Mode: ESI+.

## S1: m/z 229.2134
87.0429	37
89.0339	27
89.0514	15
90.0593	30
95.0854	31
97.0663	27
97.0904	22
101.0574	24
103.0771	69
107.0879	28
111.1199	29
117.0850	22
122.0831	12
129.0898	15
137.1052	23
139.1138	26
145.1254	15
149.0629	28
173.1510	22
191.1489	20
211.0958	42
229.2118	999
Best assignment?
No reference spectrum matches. Formula: undetermined. Losses from the precursor: C4H8 to 173.1510. By mass alone: 87.0429 C4H7O2+. Eluted at 416 s.

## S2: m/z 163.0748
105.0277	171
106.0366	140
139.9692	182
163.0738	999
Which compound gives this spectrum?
Ion formula C10H11O2+; adduct and structure open. A better scan would help confirm this. Eluted at 416 s.

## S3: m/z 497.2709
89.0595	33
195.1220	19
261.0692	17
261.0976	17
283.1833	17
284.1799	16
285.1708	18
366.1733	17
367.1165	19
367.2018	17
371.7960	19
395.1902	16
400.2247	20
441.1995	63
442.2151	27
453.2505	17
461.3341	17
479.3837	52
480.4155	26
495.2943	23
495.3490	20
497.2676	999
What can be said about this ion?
Ion formula C24H42NaO9+; adduct and structure open. Another ion of the same compound would help confirm this. Eluted at 417 s.

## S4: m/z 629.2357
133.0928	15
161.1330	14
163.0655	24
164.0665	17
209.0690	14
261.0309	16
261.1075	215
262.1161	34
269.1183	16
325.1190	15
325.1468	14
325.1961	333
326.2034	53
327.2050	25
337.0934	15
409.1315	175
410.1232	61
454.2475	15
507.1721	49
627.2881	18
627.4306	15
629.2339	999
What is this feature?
Tentative composition C36H37O10+. Another ion of the same compound would help confirm this. Eluted at 417 s.
Assigned peaks: 629.2339 precursor | 409.1315 C23H21O7+ | 337.0934 C16H17O8+ | 325.1961 C25H25+ | 325.1190 C23H17O2+ | 269.1183 C17H17O3+ | 161.1330 C12H17+

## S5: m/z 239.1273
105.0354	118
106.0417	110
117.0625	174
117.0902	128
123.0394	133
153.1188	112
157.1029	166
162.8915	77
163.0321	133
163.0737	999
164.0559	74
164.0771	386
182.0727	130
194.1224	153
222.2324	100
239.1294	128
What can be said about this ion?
Ion C13H19O4+, likely [M+H]+ of C13H18O4; structure open. Eluted at 418 s.
Assigned peaks: 239.1294 precursor | 163.0737 C10H11O2+ (loss of C3H8O2) | 157.1029 C12H13+ (loss of CH6O4) | 117.0902 C6H13O2+ (loss of C7H6O2)
Candidates for C13H18O4 [M+H]+, with the chance of each: 1-(2-hydroxypropoxy)propan-2-yl benzoate, CC(O)COCC(C)OC(=O)c1ccccc1 36% | 1-(1-hydroxypropan-2-yloxy)propan-2-yl benzoate, CC(CO)OCC(C)OC(=O)c1ccccc1 6% | not listed 58%

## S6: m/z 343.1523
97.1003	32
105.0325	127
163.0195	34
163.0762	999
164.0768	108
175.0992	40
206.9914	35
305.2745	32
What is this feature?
[M+H]+ of C20H22O5; best candidate, uncertain: Di(propylene glycol) dibenzoate, CC(COCC(C)OC(=O)c1ccccc1)OC(=O)c1ccccc1. Likely class: Benzene and substituted derivatives. Eluted at 423 s.
Assigned peaks: 163.0762 C10H11O2+ (loss of C10H12O3) | 105.0325 C7H5O+
Candidates for C20H22O5 [M+H]+, with the chance of each: Di(propylene glycol) dibenzoate, CC(COCC(C)OC(=O)c1ccccc1)OC(=O)c1ccccc1 60% | 2-(2-benzoyloxypropoxy)propyl benzoate, CC(COC(=O)c1ccccc1)OCC(C)OC(=O)c1ccccc1 11% | 3-(3-benzoyloxypropoxy)propyl benzoate, O=C(OCCCOCCCOC(=O)c1ccccc1)c1ccccc1 10% | 2-(1-benzoyloxypropan-2-yloxy)propyl benzoate, CC(COC(=O)c1ccccc1)OC(C)COC(=O)c1ccccc1 9% | not listed 10%

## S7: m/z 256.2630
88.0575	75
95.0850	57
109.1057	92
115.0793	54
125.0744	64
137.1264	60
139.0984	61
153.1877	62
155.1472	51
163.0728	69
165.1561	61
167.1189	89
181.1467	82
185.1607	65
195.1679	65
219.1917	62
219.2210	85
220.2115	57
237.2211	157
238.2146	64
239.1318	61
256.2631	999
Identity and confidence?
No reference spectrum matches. Formula: undetermined. Eluted at 426 s.

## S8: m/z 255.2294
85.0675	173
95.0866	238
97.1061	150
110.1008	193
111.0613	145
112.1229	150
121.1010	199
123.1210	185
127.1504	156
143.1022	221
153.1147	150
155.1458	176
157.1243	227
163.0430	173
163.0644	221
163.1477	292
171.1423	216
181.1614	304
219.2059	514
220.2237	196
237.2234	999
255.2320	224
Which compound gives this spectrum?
Tentative composition C16H31O2+. Some main peaks are unassigned, so the spectrum may be mixed. Eluted at 427 s.

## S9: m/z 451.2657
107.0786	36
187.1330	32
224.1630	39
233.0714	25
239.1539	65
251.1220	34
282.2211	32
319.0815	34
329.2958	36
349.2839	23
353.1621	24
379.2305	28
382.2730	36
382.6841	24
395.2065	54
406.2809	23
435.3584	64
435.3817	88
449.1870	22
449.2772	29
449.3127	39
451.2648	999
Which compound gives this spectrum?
Ion formula C23H40NaO7+; adduct and structure open. Another ion of the same compound would help confirm this. Eluted at 427 s.

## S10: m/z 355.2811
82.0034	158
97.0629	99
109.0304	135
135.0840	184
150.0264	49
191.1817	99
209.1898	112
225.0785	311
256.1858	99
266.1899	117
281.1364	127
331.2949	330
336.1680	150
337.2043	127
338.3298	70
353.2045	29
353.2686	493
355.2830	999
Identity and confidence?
Tentative composition C19H40NaO4+. Another ion of the same compound would help confirm this. Eluted at 427 s.

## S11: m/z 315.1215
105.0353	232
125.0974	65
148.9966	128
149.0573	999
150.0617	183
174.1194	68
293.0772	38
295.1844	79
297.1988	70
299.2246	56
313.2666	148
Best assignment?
Ion formula C18H19O5+; adduct and structure open. A better scan would help confirm this. Some main peaks are unassigned, so the spectrum may be mixed. Eluted at 428 s.

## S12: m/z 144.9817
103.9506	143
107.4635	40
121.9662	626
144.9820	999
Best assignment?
Ion formula C5H2N2NaS+; adduct and structure open. A better scan would help confirm this. Eluted at 429 s.

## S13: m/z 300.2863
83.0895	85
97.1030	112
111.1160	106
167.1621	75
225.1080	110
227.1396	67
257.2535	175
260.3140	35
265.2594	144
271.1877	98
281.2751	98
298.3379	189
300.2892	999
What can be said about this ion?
Tentative composition C18H38NO2+. A better scan would help confirm this. Eluted at 431 s.

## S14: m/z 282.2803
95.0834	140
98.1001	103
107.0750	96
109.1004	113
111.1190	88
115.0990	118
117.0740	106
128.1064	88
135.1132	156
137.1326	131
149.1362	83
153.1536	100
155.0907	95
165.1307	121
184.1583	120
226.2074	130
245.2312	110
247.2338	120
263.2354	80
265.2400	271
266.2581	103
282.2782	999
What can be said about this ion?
Ion formula C18H36NO+; adduct and structure open. A better scan would help confirm this. Eluted at 435 s.

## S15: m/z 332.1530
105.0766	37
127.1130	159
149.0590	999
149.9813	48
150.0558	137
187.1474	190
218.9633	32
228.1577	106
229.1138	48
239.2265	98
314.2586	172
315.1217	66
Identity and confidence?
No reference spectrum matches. Candidate ion formulas, none certain: C15H26NO5S+, score 0.15. Eluted at 437 s.

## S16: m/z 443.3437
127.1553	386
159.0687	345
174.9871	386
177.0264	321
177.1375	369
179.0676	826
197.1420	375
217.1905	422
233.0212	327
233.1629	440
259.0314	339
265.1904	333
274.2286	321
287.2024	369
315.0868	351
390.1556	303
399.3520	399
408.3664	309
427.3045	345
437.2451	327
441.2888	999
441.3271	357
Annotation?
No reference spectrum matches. Formula: undetermined. Losses from the precursor: CO2 to 399.3520. Eluted at 437 s.

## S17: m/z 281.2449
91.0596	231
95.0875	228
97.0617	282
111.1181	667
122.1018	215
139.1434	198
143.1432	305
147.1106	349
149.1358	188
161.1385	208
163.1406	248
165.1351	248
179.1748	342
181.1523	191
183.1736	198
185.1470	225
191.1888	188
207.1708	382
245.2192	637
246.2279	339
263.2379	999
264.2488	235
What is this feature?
Tentative composition C18H33O2+. Some main peaks are unassigned, so the spectrum may be mixed. Eluted at 438 s.

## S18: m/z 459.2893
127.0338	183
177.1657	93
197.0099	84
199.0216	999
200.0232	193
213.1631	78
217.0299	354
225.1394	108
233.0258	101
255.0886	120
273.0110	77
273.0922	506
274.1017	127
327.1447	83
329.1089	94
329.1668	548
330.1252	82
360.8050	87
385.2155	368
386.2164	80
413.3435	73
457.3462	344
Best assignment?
Ion formula C24H43O8+; adduct and structure open. A better scan would help confirm this. Some main peaks are unassigned, so the spectrum may be mixed. Eluted at 447 s.

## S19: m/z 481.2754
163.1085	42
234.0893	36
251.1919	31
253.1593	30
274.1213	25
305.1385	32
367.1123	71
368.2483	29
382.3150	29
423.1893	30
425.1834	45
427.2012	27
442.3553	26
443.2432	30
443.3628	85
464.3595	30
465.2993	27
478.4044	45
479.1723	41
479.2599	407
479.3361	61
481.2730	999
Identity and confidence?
Ion formula C24H42NaO8+; adduct and structure open. Another ion of the same compound would help confirm this. Eluted at 448 s.

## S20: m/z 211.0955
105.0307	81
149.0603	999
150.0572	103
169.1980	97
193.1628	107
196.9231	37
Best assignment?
Likely 2-(2-Hydroxyethoxy)ethyl benzoate, O=C(OCCOCCO)c1ccccc1 (C11H14O4, [M+H]+). Eluted at 449 s.
Assigned peaks: 149.0603 C9H9O2+ (piece *CCOC(=O)c1ccccc1)
Candidates for C11H14O4 [M+H]+, with the chance of each: 2-(2-Hydroxyethoxy)ethyl benzoate, O=C(OCCOCCO)c1ccccc1 70% | not listed 30%

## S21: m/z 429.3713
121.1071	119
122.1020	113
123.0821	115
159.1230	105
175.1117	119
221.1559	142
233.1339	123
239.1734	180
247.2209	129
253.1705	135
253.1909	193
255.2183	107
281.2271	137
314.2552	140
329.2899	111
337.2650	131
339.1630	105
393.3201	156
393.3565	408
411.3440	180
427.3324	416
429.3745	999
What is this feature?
Tentative composition C29H49O2+. A better scan would help confirm this. Some main peaks are unassigned, so the spectrum may be mixed. Eluted at 453 s.

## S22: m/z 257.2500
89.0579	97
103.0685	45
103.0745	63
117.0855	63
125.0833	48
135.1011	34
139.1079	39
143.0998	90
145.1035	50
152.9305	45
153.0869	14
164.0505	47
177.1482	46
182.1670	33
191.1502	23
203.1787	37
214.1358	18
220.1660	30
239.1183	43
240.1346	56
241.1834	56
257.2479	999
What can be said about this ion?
Tentative composition C16H33O2+. A better scan would help confirm this. Eluted at 453 s.

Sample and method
Source given for the study: environmental samples
Acquired on: maXis
Sample metadata: material: soil swab near human cadaver; setting: semi-arid steppe facility; method: reverse phase C18, positive ESI, maXis II; treatment: cadaver decomposition
Data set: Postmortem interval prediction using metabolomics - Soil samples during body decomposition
